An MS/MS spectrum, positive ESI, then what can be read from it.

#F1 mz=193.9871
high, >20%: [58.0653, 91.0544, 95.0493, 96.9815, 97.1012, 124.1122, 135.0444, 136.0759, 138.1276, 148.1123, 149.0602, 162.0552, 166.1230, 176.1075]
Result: No annotation. Elutes at 294 s.

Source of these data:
Instrument: Q Exactive HF
Study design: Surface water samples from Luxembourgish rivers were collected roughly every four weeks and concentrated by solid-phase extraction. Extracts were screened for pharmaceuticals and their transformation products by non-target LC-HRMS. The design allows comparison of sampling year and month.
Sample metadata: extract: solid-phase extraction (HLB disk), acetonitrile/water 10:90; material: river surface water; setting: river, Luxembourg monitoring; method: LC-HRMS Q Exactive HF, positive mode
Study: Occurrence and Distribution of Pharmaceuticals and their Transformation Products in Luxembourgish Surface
